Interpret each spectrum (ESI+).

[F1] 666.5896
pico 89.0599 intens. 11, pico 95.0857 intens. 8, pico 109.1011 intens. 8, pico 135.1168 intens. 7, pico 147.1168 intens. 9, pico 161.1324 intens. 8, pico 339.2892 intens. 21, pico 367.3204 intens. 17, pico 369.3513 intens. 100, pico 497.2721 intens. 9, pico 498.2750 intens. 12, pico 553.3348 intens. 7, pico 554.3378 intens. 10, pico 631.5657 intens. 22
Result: Fragments with one fitting formula: 89.0599 C4H9O2+. Energy setting: 25.

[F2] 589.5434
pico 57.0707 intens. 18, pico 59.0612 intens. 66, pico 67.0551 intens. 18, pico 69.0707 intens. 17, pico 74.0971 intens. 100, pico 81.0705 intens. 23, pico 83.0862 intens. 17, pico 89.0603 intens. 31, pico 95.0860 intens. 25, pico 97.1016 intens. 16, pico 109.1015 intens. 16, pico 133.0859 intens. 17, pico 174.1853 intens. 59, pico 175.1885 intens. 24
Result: Fragments with one fitting formula: 109.1015 C8H13+, 97.1016 C7H13+, 95.0860 C7H11+, 89.0603 C4H9O2+, 83.0862 C6H11+, 81.0705 C6H9+, 74.0971 C4H12N+, 69.0707 C5H9+, 67.0551 C5H7+, 59.0612 C2H7N2+, 57.0707 C4H9+. Commonly read as 89.0603 (polyethylene glycol unit), though other structures fit. Energy setting: 25.

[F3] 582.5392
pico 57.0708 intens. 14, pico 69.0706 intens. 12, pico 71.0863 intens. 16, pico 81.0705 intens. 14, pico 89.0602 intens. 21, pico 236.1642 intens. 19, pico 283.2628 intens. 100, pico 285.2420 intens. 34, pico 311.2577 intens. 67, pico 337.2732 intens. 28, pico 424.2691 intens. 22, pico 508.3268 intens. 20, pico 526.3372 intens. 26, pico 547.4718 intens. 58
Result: Fragments with one fitting formula: 89.0602 C4H9O2+, 81.0705 C6H9+, 71.0863 C5H11+, 69.0706 C5H9+. Commonly read as 89.0602 (polyethylene glycol unit), though other structures fit. Energy setting: 25.

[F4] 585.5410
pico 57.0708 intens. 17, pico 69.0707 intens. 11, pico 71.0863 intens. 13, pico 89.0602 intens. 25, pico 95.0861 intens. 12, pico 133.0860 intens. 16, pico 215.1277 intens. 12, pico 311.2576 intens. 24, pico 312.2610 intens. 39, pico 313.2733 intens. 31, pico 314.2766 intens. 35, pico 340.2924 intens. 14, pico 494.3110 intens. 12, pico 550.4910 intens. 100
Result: Fragments with one fitting formula: 95.0861 C7H11+, 89.0602 C4H9O2+, 71.0863 C5H11+, 69.0707 C5H9+. Commonly read as 89.0602 (polyethylene glycol unit), though other structures fit. Energy setting: 25.

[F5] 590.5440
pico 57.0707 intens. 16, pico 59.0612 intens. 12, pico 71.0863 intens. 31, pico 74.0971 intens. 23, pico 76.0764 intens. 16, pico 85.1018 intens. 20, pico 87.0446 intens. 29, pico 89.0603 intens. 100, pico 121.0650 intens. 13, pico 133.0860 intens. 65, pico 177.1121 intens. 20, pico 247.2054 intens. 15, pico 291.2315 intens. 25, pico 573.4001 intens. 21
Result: Fragments with one fitting formula: 89.0603 C4H9O2+, 87.0446 C4H7O2+, 85.1018 C6H13+, 76.0764 C3H10NO+, 74.0971 C4H12N+, 71.0863 C5H11+, 59.0612 C2H7N2+, 57.0707 C4H9+. Commonly read as 89.0603 (polyethylene glycol unit), though other structures fit. Energy setting: 25.

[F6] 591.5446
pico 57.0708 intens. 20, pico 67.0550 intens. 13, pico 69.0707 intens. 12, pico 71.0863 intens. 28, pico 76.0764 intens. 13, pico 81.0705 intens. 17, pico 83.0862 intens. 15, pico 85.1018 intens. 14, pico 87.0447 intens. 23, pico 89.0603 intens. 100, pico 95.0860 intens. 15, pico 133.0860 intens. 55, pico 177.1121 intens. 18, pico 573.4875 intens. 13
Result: Fragments with one fitting formula: 95.0860 C7H11+, 89.0603 C4H9O2+, 87.0447 C4H7O2+, 85.1018 C6H13+, 83.0862 C6H11+, 81.0705 C6H9+, 76.0764 C3H10NO+, 71.0863 C5H11+, 69.0707 C5H9+, 67.0550 C5H7+. Commonly read as 89.0603 (polyethylene glycol unit), though other structures fit. Energy setting: 25.

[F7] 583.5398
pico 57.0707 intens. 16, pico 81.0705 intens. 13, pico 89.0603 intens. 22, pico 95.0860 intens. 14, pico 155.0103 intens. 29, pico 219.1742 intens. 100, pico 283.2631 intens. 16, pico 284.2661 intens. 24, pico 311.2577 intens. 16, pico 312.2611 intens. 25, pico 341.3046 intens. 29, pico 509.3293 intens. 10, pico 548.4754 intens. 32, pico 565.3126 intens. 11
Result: Fragments with one fitting formula: 95.0860 C7H11+, 89.0603 C4H9O2+, 81.0705 C6H9+, 57.0707 C4H9+. Commonly read as 89.0603 (polyethylene glycol unit), though other structures fit. Energy setting: 25.

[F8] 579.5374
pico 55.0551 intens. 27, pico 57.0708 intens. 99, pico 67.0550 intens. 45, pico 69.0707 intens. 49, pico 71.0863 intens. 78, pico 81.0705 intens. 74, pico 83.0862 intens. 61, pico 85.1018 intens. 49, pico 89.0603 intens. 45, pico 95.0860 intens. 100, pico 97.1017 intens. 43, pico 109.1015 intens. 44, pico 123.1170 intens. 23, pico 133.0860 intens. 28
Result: Fragments with one fitting formula: 109.1015 C8H13+, 97.1017 C7H13+, 95.0860 C7H11+, 89.0603 C4H9O2+, 85.1018 C6H13+, 83.0862 C6H11+, 81.0705 C6H9+, 71.0863 C5H11+, 69.0707 C5H9+, 67.0550 C5H7+. Commonly read as 89.0603 (polyethylene glycol unit), though other structures fit. Energy setting: 25.

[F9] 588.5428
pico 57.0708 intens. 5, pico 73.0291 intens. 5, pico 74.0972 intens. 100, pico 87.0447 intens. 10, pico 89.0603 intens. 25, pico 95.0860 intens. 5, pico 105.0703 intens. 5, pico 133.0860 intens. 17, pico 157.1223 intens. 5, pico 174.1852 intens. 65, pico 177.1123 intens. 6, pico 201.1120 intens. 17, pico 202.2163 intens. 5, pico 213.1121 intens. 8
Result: Fragments with one fitting formula: 105.0703 C8H9+, 89.0603 C4H9O2+, 87.0447 C4H7O2+, 74.0972 C4H12N+. Commonly read as 89.0603 (polyethylene glycol unit), though other structures fit. Energy setting: 25.

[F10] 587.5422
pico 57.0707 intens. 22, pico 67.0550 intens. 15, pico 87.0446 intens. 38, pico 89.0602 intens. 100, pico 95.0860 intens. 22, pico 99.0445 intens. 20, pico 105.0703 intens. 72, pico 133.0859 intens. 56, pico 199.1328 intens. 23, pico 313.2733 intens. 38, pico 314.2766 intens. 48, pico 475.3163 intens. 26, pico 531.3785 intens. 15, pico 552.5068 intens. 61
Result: Precursor loses H2O + NH3 to 552.5068. Fragments with one fitting formula: 105.0703 C8H9+, 99.0445 C5H7O2+, 95.0860 C7H11+, 89.0602 C4H9O2+, 87.0446 C4H7O2+, 67.0550 C5H7+, 57.0707 C4H9+. Commonly read as 89.0602 (polyethylene glycol unit), though other structures fit. Energy setting: 25.

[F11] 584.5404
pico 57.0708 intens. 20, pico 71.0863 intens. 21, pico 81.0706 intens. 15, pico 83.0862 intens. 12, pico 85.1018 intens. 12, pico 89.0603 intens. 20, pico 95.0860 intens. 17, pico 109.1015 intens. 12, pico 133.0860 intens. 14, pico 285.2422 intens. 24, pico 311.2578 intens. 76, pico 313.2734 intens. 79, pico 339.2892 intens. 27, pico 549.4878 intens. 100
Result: Fragments with one fitting formula: 109.1015 C8H13+, 95.0860 C7H11+, 89.0603 C4H9O2+, 85.1018 C6H13+, 83.0862 C6H11+, 81.0706 C6H9+, 71.0863 C5H11+, 57.0708 C4H9+. Commonly read as 89.0603 (polyethylene glycol unit), though other structures fit. Energy setting: 25.

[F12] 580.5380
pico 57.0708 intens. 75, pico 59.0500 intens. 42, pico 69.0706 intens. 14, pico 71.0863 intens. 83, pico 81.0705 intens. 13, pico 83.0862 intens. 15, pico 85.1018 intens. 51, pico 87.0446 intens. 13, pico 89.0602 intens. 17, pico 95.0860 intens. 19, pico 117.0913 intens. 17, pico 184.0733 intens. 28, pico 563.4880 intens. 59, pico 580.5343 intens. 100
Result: Fragments with one fitting formula: 95.0860 C7H11+, 89.0602 C4H9O2+, 87.0446 C4H7O2+, 85.1018 C6H13+, 83.0862 C6H11+, 81.0705 C6H9+, 71.0863 C5H11+, 69.0706 C5H9+, 59.0500 C3H7O+. Commonly read as 89.0602 (polyethylene glycol unit), though other structures fit. Energy setting: 25.

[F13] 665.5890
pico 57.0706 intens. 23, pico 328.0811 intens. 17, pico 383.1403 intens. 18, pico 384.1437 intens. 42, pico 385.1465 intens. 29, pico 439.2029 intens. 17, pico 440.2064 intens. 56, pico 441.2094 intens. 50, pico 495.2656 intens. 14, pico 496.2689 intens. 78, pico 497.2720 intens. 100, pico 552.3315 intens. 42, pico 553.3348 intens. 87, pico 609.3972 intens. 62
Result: Fragments with one fitting formula: 57.0706 C4H9+. Energy setting: 25.

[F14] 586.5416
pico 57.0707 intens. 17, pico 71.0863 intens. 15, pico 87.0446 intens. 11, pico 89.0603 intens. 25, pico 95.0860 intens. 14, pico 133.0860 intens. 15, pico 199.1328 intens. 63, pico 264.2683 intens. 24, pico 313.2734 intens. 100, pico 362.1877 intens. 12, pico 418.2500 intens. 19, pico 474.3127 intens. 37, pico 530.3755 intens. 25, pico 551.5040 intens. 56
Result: Ion formula C35H72NO5+; adduct and structure open. Energy setting: 25.

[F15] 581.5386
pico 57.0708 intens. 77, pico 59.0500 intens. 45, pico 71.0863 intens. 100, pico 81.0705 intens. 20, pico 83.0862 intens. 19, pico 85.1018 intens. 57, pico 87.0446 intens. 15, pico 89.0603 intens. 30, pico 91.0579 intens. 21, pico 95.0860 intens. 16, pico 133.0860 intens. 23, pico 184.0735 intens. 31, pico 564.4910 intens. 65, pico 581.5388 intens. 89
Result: Fragments with one fitting formula: 95.0860 C7H11+, 89.0603 C4H9O2+, 87.0446 C4H7O2+, 85.1018 C6H13+, 83.0862 C6H11+, 81.0705 C6H9+, 71.0863 C5H11+, 59.0500 C3H7O+. Commonly read as 89.0603 (polyethylene glycol unit), though other structures fit. Energy setting: 25.

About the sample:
Organism: Mus musculus
MS platform: Thermo Q Exactive Plus Orbitrap
Study design: Mice were orally gavaged weekly for 12 weeks with 50 nm nanoplastic or 500 nm microplastic polystyrene particles, or PBS as control. Liver lipidomics was used to assess changes in hepatic lipid metabolism after particle ingestion.
Dose: 100 mg/kg body weight weekly
Material: liver
Treatment: 500 nm polystyrene microplastic
Time: 12 weeks
Sample: sample source: Liver
Study: Investigation of Hepatic Lipid Alterations Following and Nanoplastic-Ingestion
Accession: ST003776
